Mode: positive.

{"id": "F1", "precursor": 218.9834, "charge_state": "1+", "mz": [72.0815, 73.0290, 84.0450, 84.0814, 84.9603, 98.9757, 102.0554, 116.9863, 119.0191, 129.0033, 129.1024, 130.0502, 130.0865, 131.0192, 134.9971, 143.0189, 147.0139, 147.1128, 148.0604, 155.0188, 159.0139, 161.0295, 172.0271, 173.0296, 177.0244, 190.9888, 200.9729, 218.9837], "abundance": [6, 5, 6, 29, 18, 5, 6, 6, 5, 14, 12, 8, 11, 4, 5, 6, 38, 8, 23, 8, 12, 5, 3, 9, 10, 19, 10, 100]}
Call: Likely inorganic or metal-containing ion. This scan alone may not settle the call. Elutes at 15 s.

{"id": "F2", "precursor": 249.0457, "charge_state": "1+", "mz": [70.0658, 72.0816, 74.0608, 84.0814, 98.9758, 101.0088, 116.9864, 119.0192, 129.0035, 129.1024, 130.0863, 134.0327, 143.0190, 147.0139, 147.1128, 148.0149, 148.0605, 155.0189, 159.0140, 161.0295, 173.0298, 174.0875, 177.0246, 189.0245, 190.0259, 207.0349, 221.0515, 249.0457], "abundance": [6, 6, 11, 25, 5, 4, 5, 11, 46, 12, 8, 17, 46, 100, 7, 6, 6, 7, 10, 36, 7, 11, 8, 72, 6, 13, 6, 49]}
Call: Mass differences fit C2H2O to 207.0349, C2H4O2 to 189.0245. Elutes at 18 s.

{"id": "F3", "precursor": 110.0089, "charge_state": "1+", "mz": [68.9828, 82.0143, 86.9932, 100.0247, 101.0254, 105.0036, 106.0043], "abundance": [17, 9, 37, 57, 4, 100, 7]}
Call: Reads as magnesium adduct ion (MgC3H4NO2+). Elutes at 15 s.

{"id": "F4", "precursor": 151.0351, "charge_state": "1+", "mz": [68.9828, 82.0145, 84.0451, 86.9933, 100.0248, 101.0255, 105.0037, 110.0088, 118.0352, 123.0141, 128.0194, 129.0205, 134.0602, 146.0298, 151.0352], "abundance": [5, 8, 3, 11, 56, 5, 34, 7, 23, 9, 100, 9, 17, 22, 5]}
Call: Reads as magnesium adduct ion (MgC5H7N2O2+). Elutes at 15 s.

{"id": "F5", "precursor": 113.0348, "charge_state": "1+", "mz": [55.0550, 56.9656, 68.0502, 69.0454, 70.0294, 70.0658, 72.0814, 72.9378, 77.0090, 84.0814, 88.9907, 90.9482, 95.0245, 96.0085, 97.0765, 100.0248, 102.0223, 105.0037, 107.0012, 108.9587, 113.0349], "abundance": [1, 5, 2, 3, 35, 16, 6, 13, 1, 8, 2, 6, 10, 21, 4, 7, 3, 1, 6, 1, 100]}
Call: C4H5N2O2+; most likely C4H4N2O2 as [M+H]+. No structure assigned. Elutes at 20 s.

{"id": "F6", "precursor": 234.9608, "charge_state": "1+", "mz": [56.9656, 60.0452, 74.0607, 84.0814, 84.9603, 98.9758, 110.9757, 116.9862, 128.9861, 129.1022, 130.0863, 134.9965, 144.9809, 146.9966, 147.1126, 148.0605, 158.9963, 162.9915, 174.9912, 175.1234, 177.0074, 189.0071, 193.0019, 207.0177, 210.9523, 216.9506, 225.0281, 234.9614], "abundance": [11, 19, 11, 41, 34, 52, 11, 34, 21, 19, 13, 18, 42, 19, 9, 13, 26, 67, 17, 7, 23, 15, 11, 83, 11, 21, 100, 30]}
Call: Likely inorganic or metal-containing ion. This scan alone may not settle the call. Elutes at 16 s.

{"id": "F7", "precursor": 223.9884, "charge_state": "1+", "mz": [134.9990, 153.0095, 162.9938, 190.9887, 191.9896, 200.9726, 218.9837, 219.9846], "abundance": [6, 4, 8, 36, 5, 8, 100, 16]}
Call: Likely metal adduct ion. Elutes at 15 s.

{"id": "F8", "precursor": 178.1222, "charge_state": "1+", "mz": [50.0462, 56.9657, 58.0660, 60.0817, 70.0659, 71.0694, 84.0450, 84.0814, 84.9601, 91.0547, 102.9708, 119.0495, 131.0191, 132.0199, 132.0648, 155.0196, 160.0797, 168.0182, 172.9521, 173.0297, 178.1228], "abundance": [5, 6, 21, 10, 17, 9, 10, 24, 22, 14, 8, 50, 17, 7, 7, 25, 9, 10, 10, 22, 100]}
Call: Best ion formula, uncertain: C11H16NO+. Elutes at 15 s.

{"id": "F9", "precursor": 266.0537, "charge_state": "1+", "mz": [70.0658, 72.0814, 84.0815, 84.9605, 98.9758, 99.9790, 116.9862, 122.0716, 129.1019, 134.0326, 134.9967, 144.0479, 144.9807, 150.0066, 158.9965, 159.9996, 162.9914, 177.0071, 178.0103, 205.0022, 208.0602, 219.0181, 237.0275, 238.0337, 248.1147, 255.0386, 256.0457, 266.0532], "abundance": [8, 12, 21, 14, 64, 9, 45, 84, 9, 26, 25, 19, 41, 88, 76, 11, 62, 59, 9, 12, 11, 7, 23, 10, 7, 19, 7, 100], "ion": ["C4H8N+", "C4H10N+", "C5H10N+", "", "", "", "C4H2KN2+", "C6H8N3+", "C6H13N2O+", "", "C4H4KN2O+", "", "", "C4H5KN3O+", "C6H4KN2O+", "", "C5H4KN2O2+", "C6H6KN2O2+ (loss of C3H7NO2)", "", "C7H6KN2O3+ (loss of C2H7NO)", "", "C8H8KN2O3+ (loss of CH5NO)", "C8H10KN2O4+ (loss of CH3N)", "", "", "", "", "C9H13KN3O4+ (precursor)"]}
Call: C9H13KN3O4+; most likely C9H13N3O4 as [M+K]+. No structure assigned. Elutes at 18 s.
Chance of each structure for C9H13N3O4 [M+K]+: 0.28 Deoxycytidine, N=c1ccn(C2CC(O)C(CO)O2)c(O)n1; 0.72 other

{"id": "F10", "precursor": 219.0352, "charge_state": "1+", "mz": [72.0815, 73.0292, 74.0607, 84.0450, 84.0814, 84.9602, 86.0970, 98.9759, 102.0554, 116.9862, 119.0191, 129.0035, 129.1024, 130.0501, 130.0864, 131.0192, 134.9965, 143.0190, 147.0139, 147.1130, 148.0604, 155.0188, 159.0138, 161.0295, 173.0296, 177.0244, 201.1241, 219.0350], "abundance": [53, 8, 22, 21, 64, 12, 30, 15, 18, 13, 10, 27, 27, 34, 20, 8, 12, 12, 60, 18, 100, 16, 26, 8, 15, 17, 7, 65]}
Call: Mass differences fit C2H2O to 177.0244, CH2O2 to 173.0296, C2H4O2 to 159.0138, CH2O2 + H2O to 155.0188. Elutes at 19 s.

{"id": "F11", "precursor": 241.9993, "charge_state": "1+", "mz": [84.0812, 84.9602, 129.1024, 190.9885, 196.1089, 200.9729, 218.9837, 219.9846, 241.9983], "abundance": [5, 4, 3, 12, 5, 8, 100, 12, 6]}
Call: Likely inorganic or metal-containing ion. Elutes at 15 s.

{"id": "F12", "precursor": 278.2073, "charge_state": "1+", "mz": [56.0503, 70.0659, 72.0815, 84.0452, 84.0814, 85.0846, 86.0972, 98.9759, 104.0533, 110.0718, 112.1124, 128.0706, 129.1024, 129.1389, 130.0502, 130.0862, 138.0554, 144.1019, 147.0767, 147.1132, 148.0602, 150.0581, 163.0615, 167.0820, 186.1127, 204.1234, 260.1056, 278.2090], "abundance": [15, 13, 16, 18, 100, 6, 8, 7, 41, 11, 26, 8, 25, 24, 7, 21, 6, 7, 8, 15, 10, 8, 77, 6, 12, 17, 12, 19], "ion": ["C3H6N+", "C4H8N+", "C4H10N+", "C4H6NO+", "C5H10N+", "", "C5H12N+", "", "", "C5H8N3+", "C7H14N+", "C6H10NO2+", "C6H13N2O+", "C7H17N2+", "C5H8NO3+", "C6H12NO2+", "C7H8NO2+", "C7H14NO2+", "C5H11N2O3+", "C6H15N2O2+", "C5H10NO4+", "", "", "", "C9H16NO3+ (loss of C3H12N2O)", "C9H18NO4+ (loss of C3H10N2)", "", "C12H28N3O4+ (precursor)"]}
Call: Best ion formula, uncertain: C12H28N3O4+. Elutes at 21 s.
Chance of each structure for C12H27N3O4 [M+H]+: 0.07 NCCCNCCCCNCC(=O)C(O)C(O)CO (in silico); 0.05 NCCCNCCCCNC(=O)CC(O)C(O)CO (in silico); 0.88 other

{"id": "F13", "precursor": 260.0530, "charge_state": "1+", "mz": [56.0504, 70.0659, 72.0815, 84.0448, 84.0814, 84.9603, 86.0608, 86.0971, 100.0761, 101.1079, 114.0551, 129.1025, 130.0499, 130.0865, 131.0897, 142.0334, 144.1022, 147.0767, 147.1129, 158.0127, 176.0231, 188.9565, 206.9663, 214.1192, 218.9836, 242.1864, 243.1698, 260.0528], "abundance": [4, 11, 9, 8, 100, 6, 6, 78, 5, 6, 5, 87, 13, 66, 4, 4, 7, 18, 95, 4, 5, 3, 6, 3, 4, 7, 4, 28], "ion": ["C3H6N+", "C4H8N+", "C4H10N+", "C4H6NO+", "C5H10N+", "", "C4H8NO+", "C5H12N+", "C5H10NO+", "", "C5H8NO2+", "", "C5H8NO3+", "C6H12NO2+", "", "", "", "", "", "", "", "", "", "", "", "", "", "C8H15KNO6+ (precursor)"]}
Call: Best ion formula, uncertain: C8H15KNO6+. Another ion of the same compound would help confirm this. Elutes at 18 s.

{"id": "F14", "precursor": 175.1189, "charge_state": "1+", "mz": [60.0564, 70.0658, 72.0815, 84.0450, 84.9602, 98.9758, 101.0602, 111.0557, 112.0759, 112.0872, 112.1124, 113.0713, 114.0553, 114.0916, 115.0868, 116.0709, 116.9863, 129.0660, 130.0500, 130.0976, 134.9966, 140.1070, 157.0608, 157.1083, 158.0924, 158.1175, 159.0765, 175.1190], "abundance": [62, 100, 9, 7, 5, 4, 9, 4, 7, 8, 4, 8, 4, 4, 6, 64, 4, 4, 6, 24, 4, 12, 7, 4, 21, 4, 11, 68], "ion": ["", "C4H8N+", "C4H10N+", "C4H6NO+ (loss of C2H9N3O)", "", "", "", "C5H7N2O+ (loss of CH8N2O)", "", "C5H10N3+ (loss of CH5NO2)", "", "C5H9N2O+ (loss of CH6N2O)", "", "", "C5H11N2O+ (loss of CH4N2O)", "C5H10NO2+ (*CCCC(N)C(=O)O)", "", "C5H9N2O2+ (loss of CH6N2)", "", "C5H12N3O+ (loss of CH3NO)", "", "", "", "C6H13N4O+ (loss of H2O)", "C6H12N3O2+ (loss of NH3)", "", "", "C6H15N4O2+ (precursor)"]}
Call: [M+H]+ of C6H14N4O2, probably Arginine, NC(N)=NCCCC(N)C(=O)O. Likely class: Carboxylic acids and derivatives. Elutes at 17 s.
Chance of each structure for C6H14N4O2 [M+H]+: 0.90 Arginine, NC(N)=NCCCC(N)C(=O)O; 0.10 other

{"id": "F15", "precursor": 274.0687, "charge_state": "1+", "mz": [60.0564, 70.0659, 72.0815, 84.0449, 84.0815, 85.0292, 86.0970, 95.0610, 97.0287, 112.0872, 114.1031, 115.0868, 116.0709, 121.0290, 128.0710, 128.0819, 129.1027, 130.0864, 130.0977, 142.0976, 147.1126, 158.0923, 159.0285, 175.1190, 215.1389, 239.1505, 257.1613, 274.0685], "abundance": [23, 63, 39, 10, 78, 6, 7, 8, 6, 17, 8, 9, 16, 10, 7, 7, 21, 29, 13, 19, 9, 19, 10, 100, 6, 7, 19, 65], "ion": ["", "C4H8N+", "C4H10N+", "C4H6NO+", "C5H10N+", "C4H5O2+", "C5H12N+", "", "C5H5O2+", "", "", "", "C5H10NO2+", "C7H5O2+", "C6H10NO2+", "", "", "C6H12NO2+", "", "", "", "", "C6H7O5+", "", "", "", "", "C9H17KNO6+ (precursor)"]}
Call: Best ion formula, uncertain: C9H17KNO6+. Another ion of the same compound would help confirm this. Elutes at 19 s.

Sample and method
Species: Rattus norvegicus
Acquired on: Q Exactive
Study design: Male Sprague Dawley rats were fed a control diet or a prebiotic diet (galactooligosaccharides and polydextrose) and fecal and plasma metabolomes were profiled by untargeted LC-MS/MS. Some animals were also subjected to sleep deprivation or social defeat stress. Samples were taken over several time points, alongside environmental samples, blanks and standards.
Run details: latitude and longitude as deposited: 42.06 N, 87.67 W; method: C18 reverse phase, positive mode, Q Exactive; material: feces; sleep: ad libitum; treatment: control diet; strain: Sprague Dawley; time: time point 4; extract: methanol-water methanol-water (1:1)
Dataset: ONR Primary - Stool and Plasma
Tags: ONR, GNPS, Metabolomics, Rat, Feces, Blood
